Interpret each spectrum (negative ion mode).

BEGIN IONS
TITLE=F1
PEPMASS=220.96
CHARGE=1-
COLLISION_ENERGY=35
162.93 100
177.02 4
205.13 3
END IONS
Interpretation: The ion is C8H5Cl2O3-. The selected precursor is its M+2 isotope peak. RT = 28.8 min

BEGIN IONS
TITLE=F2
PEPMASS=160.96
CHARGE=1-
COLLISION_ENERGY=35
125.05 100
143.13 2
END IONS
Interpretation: The ion is C6H3Cl2O-. Possibly formed in the source. RT = 28.8 min

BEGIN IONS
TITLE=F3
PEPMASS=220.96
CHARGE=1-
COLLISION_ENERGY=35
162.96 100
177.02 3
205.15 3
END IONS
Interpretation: The ion is C8H5Cl2O3-. The selected precursor is its M+2 isotope peak. RT = 28.9 min

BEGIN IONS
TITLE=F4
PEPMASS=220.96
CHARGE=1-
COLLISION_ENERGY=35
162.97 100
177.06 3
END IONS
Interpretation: Tentative composition C8H5Cl2O3-. The selected precursor is its M+2 isotope peak. RT = 28.7 min

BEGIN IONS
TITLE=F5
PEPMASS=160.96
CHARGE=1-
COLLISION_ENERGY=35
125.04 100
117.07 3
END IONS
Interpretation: Tentative composition C6H3Cl2O-. Possibly formed in the source. RT = 28.8 min

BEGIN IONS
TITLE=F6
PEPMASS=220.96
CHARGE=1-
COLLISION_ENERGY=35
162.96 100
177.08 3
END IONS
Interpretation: The ion is C8H5Cl2O3-. The selected precursor is its M+2 isotope peak. RT = 28.8 min

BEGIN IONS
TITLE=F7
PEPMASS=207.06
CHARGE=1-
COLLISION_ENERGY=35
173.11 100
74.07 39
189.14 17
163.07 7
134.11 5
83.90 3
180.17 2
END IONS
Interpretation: Tentative composition C10H11N2OS-. Possibly formed in the source. RT = 28.9 min

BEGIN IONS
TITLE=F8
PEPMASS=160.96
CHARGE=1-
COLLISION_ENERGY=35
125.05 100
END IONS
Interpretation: Tentative composition C6H3Cl2O-. Possibly formed in the source. RT = 28.9 min

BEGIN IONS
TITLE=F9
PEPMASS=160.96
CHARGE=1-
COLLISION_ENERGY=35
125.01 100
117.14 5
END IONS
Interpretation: The ion is C6H3Cl2O-. Possibly formed in the source. RT = 28.8 min

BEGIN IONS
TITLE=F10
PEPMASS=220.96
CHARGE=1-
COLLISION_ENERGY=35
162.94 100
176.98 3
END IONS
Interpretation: Tentative composition C8H5Cl2O3-. The selected precursor is its M+2 isotope peak. RT = 28.9 min

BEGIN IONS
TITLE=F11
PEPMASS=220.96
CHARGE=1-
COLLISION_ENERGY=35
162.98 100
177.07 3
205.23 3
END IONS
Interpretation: Tentative composition C8H5Cl2O3-. The selected precursor is its M+2 isotope peak. RT = 29.0 min

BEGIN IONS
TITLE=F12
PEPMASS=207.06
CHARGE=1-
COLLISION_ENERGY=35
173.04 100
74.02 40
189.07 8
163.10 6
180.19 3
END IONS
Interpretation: Tentative composition C10H11N2OS-. Possibly formed in the source. RT = 28.9 min

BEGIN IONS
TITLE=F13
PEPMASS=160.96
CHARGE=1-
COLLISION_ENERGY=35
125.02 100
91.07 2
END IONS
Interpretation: Tentative composition C6H3Cl2O-. Possibly formed in the source. RT = 28.9 min

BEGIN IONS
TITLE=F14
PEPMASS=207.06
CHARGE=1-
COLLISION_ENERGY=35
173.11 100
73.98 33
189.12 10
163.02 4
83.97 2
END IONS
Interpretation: Tentative composition C10H11N2OS-. Possibly formed in the source. RT = 28.8 min

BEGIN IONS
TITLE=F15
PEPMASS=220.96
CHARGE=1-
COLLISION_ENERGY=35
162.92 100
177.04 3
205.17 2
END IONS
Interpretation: The ion is C8H5Cl2O3-. The selected precursor is its M+2 isotope peak. RT = 28.8 min

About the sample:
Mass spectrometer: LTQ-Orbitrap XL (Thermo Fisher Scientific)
Sample metadata: blank or medium control
Dataset: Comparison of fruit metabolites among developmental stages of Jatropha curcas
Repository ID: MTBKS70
